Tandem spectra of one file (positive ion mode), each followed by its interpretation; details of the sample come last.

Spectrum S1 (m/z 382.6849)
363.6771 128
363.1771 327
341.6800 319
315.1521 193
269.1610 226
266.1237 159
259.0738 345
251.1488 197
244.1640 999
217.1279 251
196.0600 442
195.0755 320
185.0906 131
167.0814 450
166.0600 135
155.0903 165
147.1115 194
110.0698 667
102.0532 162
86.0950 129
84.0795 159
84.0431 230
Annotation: Low-mass fragments fit 147.1115 C6H15N2O2+, 110.0698 C5H8N3+, 102.0532 C4H8NO2+, 86.0950 C5H12N+, 84.0795 C5H10N+. Possible markers: 110.0698 (histidine immonium), 84.0795 (lysine or pipecolate immonium). Retention time: 109 s.

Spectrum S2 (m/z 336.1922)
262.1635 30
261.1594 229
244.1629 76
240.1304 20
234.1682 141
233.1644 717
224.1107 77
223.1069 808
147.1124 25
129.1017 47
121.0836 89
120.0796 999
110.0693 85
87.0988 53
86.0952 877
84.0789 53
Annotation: [M+H]+ of C17H25N3O4; a weak lead is Leu-Phe-Gly, CC(C)CC(N)C(=O)NC(Cc1ccccc1)C(=O)NCC(=O)O or something close to it. (p = 0.52). Retention time: 111 s.
Chance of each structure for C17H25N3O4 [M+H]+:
- Leu-Phe-Gly, CC(C)CC(N)C(=O)NC(Cc1ccccc1)C(=O)NCC(=O)O (38%)
- Ile-Phe-Gly, CCC(C)C(N)C(=O)NC(Cc1ccccc1)C(=O)NCC(=O)O (7%)
- not listed (55%)
Fragment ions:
- 86.0952 C5H12N+
- 120.0796 C8H10N+
- 129.1017 C6H13N2O+
- 223.1069 C11H15N2O3+ (C6H11NO lost)
- 233.1644 C14H21N2O+ (C3H5NO3 lost)
- 244.1629 C11H22N3O3+ (C6H4O lost)
- 261.1594 C15H21N2O2+ (C2H5NO2 lost)

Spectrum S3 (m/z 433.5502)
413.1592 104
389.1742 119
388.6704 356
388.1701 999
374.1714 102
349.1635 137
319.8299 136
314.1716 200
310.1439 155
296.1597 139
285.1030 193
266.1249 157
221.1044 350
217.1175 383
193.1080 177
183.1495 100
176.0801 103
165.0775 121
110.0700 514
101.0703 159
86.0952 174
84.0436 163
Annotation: Low-mass fragments fit 110.0700 C5H8N3+, 101.0703 C4H9N2O+, 86.0952 C5H12N+, 84.0436 C4H6NO+. Possible markers: 110.0700 (histidine immonium), 86.0952 (leucine or isoleucine immonium), 84.0436 (glutamate or glutamine fragment). Retention time: 112 s.

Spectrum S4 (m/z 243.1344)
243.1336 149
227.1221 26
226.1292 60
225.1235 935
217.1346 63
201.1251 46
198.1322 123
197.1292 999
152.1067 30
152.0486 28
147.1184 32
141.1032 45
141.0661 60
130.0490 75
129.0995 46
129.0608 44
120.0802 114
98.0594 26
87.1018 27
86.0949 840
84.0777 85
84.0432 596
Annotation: Composition C11H19N2O4+; not identified further. A better scan would help confirm this. Retention time: 113 s.

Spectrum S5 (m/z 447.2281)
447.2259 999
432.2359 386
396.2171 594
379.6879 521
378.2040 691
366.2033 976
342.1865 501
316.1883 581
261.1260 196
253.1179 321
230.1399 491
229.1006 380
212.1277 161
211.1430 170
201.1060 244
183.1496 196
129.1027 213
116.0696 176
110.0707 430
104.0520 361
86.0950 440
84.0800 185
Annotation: Ion C19H35N4O6S+, likely [M+H]+ of C19H34N4O6S; structure open. A better scan would help confirm this. (p = 0.81). Retention time: 113 s.
Chance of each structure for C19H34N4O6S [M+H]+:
- CSCCC(N)C(=O)N1CCCC1C(=O)NC(CC(C)C)C(=O)NC(CO)C(=O)O (in silico) (6%)
- CCC(C)C(NC(=O)C1CCCN1C(=O)C(N)CCSC)C(=O)NC(CO)C(=O)O (in silico) (5%)
- not listed (89%)
Fragment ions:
- 84.0800 C5H10N+
- 86.0950 C5H12N+
- 104.0520 C4H10NS+
- 110.0707 C5H8N3+
- 116.0696 C5H10NO2+
- 211.1430 C11H19N2O2+
- 212.1277 C11H18NO3+
- 230.1399 C14H18N2O+•
- 253.1179 C12H17N2O4+ (C7H18N2O2S lost)
- 261.1260 C11H21N2O3S+ (C8H14N2O3 lost)
- 366.2033 C15H32N3O5S+ (C4H3NO lost)
- 378.2040 C16H32N3O5S+ (C3H3NO lost)
- 447.2259 C19H35N4O6S+ (precursor)

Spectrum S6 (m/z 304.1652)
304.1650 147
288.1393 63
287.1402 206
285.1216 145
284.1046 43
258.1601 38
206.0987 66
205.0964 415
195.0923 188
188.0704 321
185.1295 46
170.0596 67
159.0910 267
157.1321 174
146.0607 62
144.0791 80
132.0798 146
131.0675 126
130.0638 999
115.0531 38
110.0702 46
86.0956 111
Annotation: [M+H]+ of C16H21N3O3; a weak lead is tryptophylvaline, CC(C)C(NC(=O)C(N)Cc1c[nH]c2ccccc12)C(=O)O or something close to it. (p = 0.53). Retention time: 115 s.
Chance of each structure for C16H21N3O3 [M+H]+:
- tryptophylvaline, CC(C)C(NC(=O)C(N)Cc1c[nH]c2ccccc12)C(=O)O (53%)
- Val-trp, CC(C)C(N)C(=O)NC(Cc1c[nH]c2ccccc12)C(=O)O (11%)
- not listed (36%)
Fragment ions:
- 86.0956 C5H12N+
- 110.0702 C5H8N3+ (C11H14O3 lost)
- 130.0638 C9H8N+ (C7H14N2O3 lost)
- 132.0798 C9H10N+ (C7H12N2O3 lost)
- 144.0791 C10H10N+ (C6H12N2O3 lost)
- 157.1321 C8H17N2O+ (C8H5NO2 lost)
- 159.0910 C10H11N2+ (C6H11NO3 lost)
- 170.0596 C11H8NO+ (C5H14N2O2 lost)
- 188.0704 C11H10NO2+ (C5H12N2O lost)
- 205.0964 C11H13N2O2+ (C5H9NO lost)
- 304.1650 C16H22N3O3+ (precursor)

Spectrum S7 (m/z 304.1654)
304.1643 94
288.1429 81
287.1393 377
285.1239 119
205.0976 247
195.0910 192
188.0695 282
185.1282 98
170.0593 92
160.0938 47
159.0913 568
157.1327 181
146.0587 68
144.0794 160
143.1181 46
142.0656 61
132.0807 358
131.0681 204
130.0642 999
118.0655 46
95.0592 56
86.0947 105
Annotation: [M+H]+ of C16H21N3O3; a weak lead is tryptophylvaline, CC(C)C(NC(=O)C(N)Cc1c[nH]c2ccccc12)C(=O)O or something close to it. (p = 0.53). Retention time: 115 s.
Chance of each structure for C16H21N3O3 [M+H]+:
- tryptophylvaline, CC(C)C(NC(=O)C(N)Cc1c[nH]c2ccccc12)C(=O)O (53%)
- Val-trp, CC(C)C(N)C(=O)NC(Cc1c[nH]c2ccccc12)C(=O)O (11%)
- not listed (36%)
Fragment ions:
- 95.0592 C5H7N2+
- 130.0642 C9H8N+ (C7H14N2O3 lost)
- 132.0807 C9H10N+ (C7H12N2O3 lost)
- 144.0794 C10H10N+ (C6H12N2O3 lost)
- 146.0587 C9H8NO+ (C7H14N2O2 lost)
- 157.1327 C8H17N2O+ (C8H5NO2 lost)
- 159.0913 C10H11N2+ (C6H11NO3 lost)
- 170.0593 C11H8NO+ (C5H14N2O2 lost)
- 185.1282 C9H17N2O2+ (C7H5NO lost)
- 188.0695 C11H10NO2+ (C5H12N2O lost)
- 195.0910 C13H11N2+ (C3H11NO3 lost)
- 304.1643 C16H22N3O3+ (precursor)

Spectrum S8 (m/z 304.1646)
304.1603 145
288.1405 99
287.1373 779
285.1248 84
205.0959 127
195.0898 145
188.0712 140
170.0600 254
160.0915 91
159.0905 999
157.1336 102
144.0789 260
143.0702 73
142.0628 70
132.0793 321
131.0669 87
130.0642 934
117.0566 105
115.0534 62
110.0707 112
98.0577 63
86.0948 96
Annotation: [M+H]+ of C16H21N3O3; a weak lead is tryptophylvaline, CC(C)C(NC(=O)C(N)Cc1c[nH]c2ccccc12)C(=O)O or something close to it. (p = 0.55). Retention time: 116 s.
Chance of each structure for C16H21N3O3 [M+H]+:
- tryptophylvaline, CC(C)C(NC(=O)C(N)Cc1c[nH]c2ccccc12)C(=O)O (55%)
- Val-trp, CC(C)C(N)C(=O)NC(Cc1c[nH]c2ccccc12)C(=O)O (11%)
- not listed (34%)
Fragment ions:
- 86.0948 C5H12N+
- 110.0707 C5H8N3+ (C11H14O3 lost)
- 115.0534 C9H7+ (C7H15N3O3 lost)
- 117.0566 C8H7N+•
- 130.0642 C9H8N+ (C7H14N2O3 lost)
- 132.0793 C9H10N+ (C7H12N2O3 lost)
- 143.0702 C7H11O3+ (C9H11N3 lost)
- 144.0789 C10H10N+ (C6H12N2O3 lost)
- 159.0905 C10H11N2+ (C6H11NO3 lost)
- 170.0600 C11H8NO+ (C5H14N2O2 lost)
- 195.0898 C13H11N2+ (C3H11NO3 lost)
- 205.0959 C11H13N2O2+ (C5H9NO lost)
- 287.1373 C16H19N2O3+ (NH3 lost)
- 304.1603 C16H22N3O3+ (precursor)

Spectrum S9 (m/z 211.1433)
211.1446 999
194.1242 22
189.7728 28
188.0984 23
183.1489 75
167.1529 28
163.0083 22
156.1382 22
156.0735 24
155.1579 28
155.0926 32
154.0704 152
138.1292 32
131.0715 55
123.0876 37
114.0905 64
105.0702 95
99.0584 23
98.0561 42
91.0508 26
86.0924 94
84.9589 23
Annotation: Neutral losses: CO2 to 167.1529. Low-mass fragments fit 167.1529 C10H19N2+, 156.1382 C9H18NO+, 105.0702 C8H9+. Retention time: 118 s.

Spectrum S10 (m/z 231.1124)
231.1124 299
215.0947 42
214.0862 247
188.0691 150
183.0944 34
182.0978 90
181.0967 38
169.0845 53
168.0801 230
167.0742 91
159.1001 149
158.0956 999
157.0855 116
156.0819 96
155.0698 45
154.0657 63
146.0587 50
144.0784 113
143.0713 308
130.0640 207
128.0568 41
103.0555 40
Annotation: Likely Tetrahydroharman-3-carboxylic acid, CC1NC(C(=O)O)Cc2c1[nH]c1ccccc21 (C13H14N2O2, [M+H]+). Likely class: Harmala alkaloids. A better scan would help confirm this. (p = 0.77). Retention time: 119 s.
Chance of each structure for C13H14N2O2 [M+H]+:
- Tetrahydroharman-3-carboxylic acid, CC1NC(C(=O)O)Cc2c1[nH]c1ccccc21 (77%)
- not listed (23%)
Fragment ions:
- 130.0640 C9H8N+ indolylmethyl (quinolinium)
- 143.0713 C10H9N+•
- 146.0587 C9H8NO+ (C4H7NO lost)
- 158.0956 C11H12N+ (C2H3NO2 lost)
- 168.0801 C12H10N+ (CH5NO2 lost)
- 188.0691 C11H10NO2+ (C2H5N lost)
- 231.1124 C13H15N2O2+ (precursor)

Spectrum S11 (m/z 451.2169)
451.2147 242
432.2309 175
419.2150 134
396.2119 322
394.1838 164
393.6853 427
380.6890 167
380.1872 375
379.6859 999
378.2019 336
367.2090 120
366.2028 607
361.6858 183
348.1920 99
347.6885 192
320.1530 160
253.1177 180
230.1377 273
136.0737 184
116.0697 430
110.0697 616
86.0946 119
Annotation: Tentative composition C21H31N4O7+. This spectrum alone may not be enough to confirm it. Retention time: 119 s.

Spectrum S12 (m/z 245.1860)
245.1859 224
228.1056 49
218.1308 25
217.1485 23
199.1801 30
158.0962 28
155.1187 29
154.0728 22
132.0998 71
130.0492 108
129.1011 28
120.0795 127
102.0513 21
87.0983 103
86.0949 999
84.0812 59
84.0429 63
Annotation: [M+H]+ of C12H24N2O3; probably H-Ile-Leu-OH, CCC(C)C(N)C(=O)NC(CC(C)C)C(=O)O or a near isomer. Likely class: Carboxylic acids and derivatives. (p = 0.76). Retention time: 120 s.
Chance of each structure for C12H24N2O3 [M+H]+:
- Leucylleucine, CC(C)CC(N)C(=O)NC(CC(C)C)C(=O)O (30%)
- H-Leu-Ile-OH, CCC(C)C(NC(=O)C(N)CC(C)C)C(=O)O (8%)
- H-Ile-Leu-OH, CCC(C)C(N)C(=O)NC(CC(C)C)C(=O)O (6%)
- Isoleucylisoleucine, CCC(C)C(N)C(=O)NC(C(=O)O)C(C)CC (4%)
- not listed (52%)
Fragment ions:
- 84.0429 C4H6NO+ (C8H19NO2 lost)
- 84.0812 C5H10N+ (C7H15NO3 lost)
- 86.0949 C5H12N+ (C7H13NO3 lost)
- 120.0795 C8H10N+ (C4H15NO3 lost)
- 130.0492 C5H8NO3+ (C7H17N lost)
- 245.1859 C12H25N2O3+ (precursor)

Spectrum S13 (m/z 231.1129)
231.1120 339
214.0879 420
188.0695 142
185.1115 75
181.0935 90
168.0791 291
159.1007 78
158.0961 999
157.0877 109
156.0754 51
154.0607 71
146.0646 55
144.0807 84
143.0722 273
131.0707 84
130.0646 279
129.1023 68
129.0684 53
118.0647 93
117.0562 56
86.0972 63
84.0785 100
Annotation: Likely Tetrahydroharman-3-carboxylic acid, CC1NC(C(=O)O)Cc2c1[nH]c1ccccc21 (C13H14N2O2, [M+H]+). (p = 0.79). Retention time: 121 s.
Chance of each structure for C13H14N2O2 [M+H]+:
- Tetrahydroharman-3-carboxylic acid, CC1NC(C(=O)O)Cc2c1[nH]c1ccccc21 (79%)
- not listed (21%)
Fragment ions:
- 118.0647 C8H8N+ (C5H7NO2 lost)
- 129.0684 C10H9+ (C3H6N2O2 lost)
- 130.0646 C9H8N+ indolylmethyl (quinolinium)
- 143.0722 C10H9N+•
- 144.0807 C10H10N+ (C3H5NO2 lost)
- 157.0877 C11H11N+•
- 158.0961 C11H12N+ (C2H3NO2 lost)
- 168.0791 C12H10N+ (CH5NO2 lost)
- 188.0695 C11H10NO2+ (C2H5N lost)
- 231.1120 C13H15N2O2+ (precursor)

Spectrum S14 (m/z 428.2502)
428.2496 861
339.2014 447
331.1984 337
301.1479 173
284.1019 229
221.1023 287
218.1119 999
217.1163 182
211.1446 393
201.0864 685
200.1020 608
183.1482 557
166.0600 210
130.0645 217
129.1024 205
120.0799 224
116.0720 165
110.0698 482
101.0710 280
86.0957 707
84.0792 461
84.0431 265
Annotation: Tentative composition C19H34N5O6+. (p = 0.58). Retention time: 121 s.
Chance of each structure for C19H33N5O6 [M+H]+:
- CCC(C)C(NC(=O)C1CCCN1)C(=O)NC(CCC(N)=O)C(=O)NC(C)C(=O)O (20%)
- CC(C)CC(NC(=O)C1CCCN1)C(=O)NC(CCC(N)=O)C(=O)NC(C)C(=O)O (16%)
- not listed (64%)
Fragment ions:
- 84.0431 C4H6NO+
- 84.0792 C5H10N+
- 86.0957 C5H12N+
- 101.0710 C4H9N2O+
- 110.0698 C5H8N3+
- 120.0799 C8H10N+
- 129.1024 C6H13N2O+
- 130.0645 C9H8N+
- 166.0600 C7H8N3O2+
- 183.1482 C10H19N2O+
- 200.1020 C8H14N3O3+
- 201.0864 C8H13N2O4+
- 217.1163 C9H17N2O4+
- 218.1119 C8H16N3O4+
- 221.1023 C10H13N4O2+
- 301.1479 C12H21N4O5+ (C7H13NO lost)
- 339.2014 C16H27N4O4+ (C3H7NO2 lost)
- 428.2496 C19H34N5O6+ (precursor)

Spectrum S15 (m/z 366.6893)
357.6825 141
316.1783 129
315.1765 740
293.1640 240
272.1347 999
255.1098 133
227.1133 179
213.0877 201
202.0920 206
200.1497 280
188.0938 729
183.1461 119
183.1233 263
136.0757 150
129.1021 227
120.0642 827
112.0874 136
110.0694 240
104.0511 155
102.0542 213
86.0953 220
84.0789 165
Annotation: Low-mass fragments fit 136.0757 C8H10NO+, 129.1021 C6H13N2O+, 120.0642 C4H10NO3+, 102.0542 C4H8NO2+, 86.0953 C5H12N+. Possible markers: 136.0757 (tyrosine immonium), 86.0953 (leucine or isoleucine immonium). Retention time: 122 s.

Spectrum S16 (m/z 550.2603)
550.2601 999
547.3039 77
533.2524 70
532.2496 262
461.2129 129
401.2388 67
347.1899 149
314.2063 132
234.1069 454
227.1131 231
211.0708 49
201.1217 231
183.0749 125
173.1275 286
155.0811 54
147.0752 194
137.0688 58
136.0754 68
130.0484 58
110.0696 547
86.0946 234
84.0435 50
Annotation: Neutral losses: H2O to 532.2496. Low-mass fragments fit 147.0752 C5H11N2O3+, 136.0754 C8H10NO+, 130.0484 C5H8NO3+, 84.0435 C4H6NO+. Retention time: 122 s.

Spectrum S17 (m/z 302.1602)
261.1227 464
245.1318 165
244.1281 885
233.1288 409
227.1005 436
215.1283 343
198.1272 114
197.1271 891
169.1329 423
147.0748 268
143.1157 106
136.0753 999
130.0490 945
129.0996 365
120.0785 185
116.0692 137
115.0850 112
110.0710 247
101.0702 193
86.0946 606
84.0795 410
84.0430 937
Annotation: Low-mass fragments fit 169.1329 C9H17N2O+, 136.0753 C8H10NO+, 130.0490 C5H8NO3+, 116.0692 C5H10NO2+, 115.0850 C5H11N2O+, 101.0702 C4H9N2O+, 84.0795 C5H10N+. Possible markers: 136.0753 (tyrosine immonium), 84.0795 (lysine or pipecolate immonium). Retention time: 130 s.

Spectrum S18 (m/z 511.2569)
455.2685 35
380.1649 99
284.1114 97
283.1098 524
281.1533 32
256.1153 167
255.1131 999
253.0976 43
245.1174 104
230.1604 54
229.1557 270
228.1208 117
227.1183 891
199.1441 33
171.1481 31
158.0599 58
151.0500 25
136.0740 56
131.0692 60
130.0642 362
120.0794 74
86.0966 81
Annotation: Ion C27H35N4O6+, likely [M+H]+ of C27H34N4O6; structure open. Retention time: 179 s.

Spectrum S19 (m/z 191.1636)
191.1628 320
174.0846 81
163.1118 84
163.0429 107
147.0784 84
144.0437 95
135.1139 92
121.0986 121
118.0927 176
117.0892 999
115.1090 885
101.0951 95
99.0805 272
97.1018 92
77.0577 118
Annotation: Composition C10H23O3+; not identified further. A better scan would help confirm this. Retention time: 180 s.

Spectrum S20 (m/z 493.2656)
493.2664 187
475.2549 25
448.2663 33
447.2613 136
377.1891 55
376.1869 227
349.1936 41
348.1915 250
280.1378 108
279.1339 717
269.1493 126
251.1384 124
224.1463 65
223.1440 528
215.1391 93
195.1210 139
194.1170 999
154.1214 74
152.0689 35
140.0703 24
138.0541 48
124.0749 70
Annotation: Ion C24H37N4O7+, likely [M+H]+ of C24H36N4O7; structure open. (p = 0.87). Retention time: 180 s.
Fragment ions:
- 124.0749 C7H10NO+
- 138.0541 C7H8NO2+
- 154.1214 C9H16NO+
- 194.1170 C11H16NO2+
- 223.1440 C12H19N2O2+
- 251.1384 C13H19N2O3+
- 269.1493 C13H21N2O4+
- 279.1339 C14H19N2O4+
- 493.2664 C24H37N4O7+ (precursor)

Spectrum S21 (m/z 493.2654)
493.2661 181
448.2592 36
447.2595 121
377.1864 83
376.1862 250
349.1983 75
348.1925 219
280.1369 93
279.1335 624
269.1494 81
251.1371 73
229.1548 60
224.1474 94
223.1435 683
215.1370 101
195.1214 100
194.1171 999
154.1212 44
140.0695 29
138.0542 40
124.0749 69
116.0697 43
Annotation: Ion C24H37N4O7+, likely [M+H]+ of C24H36N4O7; structure open. (p = 0.87). Retention time: 182 s.
Fragment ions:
- 116.0697 C5H10NO2+
- 124.0749 C7H10NO+
- 138.0542 C7H8NO2+
- 154.1212 C9H16NO+
- 194.1171 C11H16NO2+
- 215.1370 C10H19N2O3+
- 223.1435 C12H19N2O2+
- 251.1371 C13H19N2O3+
- 269.1494 C13H21N2O4+
- 279.1335 C14H19N2O4+
- 348.1925 C23H26NO2+ (CH11N3O5 lost)
- 447.2595 C23H35N4O5+ (CH2O2 lost)

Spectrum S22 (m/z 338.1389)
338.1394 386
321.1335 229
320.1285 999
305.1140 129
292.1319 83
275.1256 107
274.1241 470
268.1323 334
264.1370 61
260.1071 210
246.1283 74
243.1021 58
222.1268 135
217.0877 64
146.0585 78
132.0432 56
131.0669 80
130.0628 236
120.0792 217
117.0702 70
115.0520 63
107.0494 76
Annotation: Composition C20H20NO4+; not identified further. Retention time: 183 s.

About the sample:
Species named by the depositors: Escherichia coli
Mass spectrometer: maXis 4G
Medium: tryptic soy broth
Material: culture supernatant
Extract: solid-phase extraction, methanol eluate
Dataset: AMG Bloom Attack
Tags: bacteria, cultures, bloom
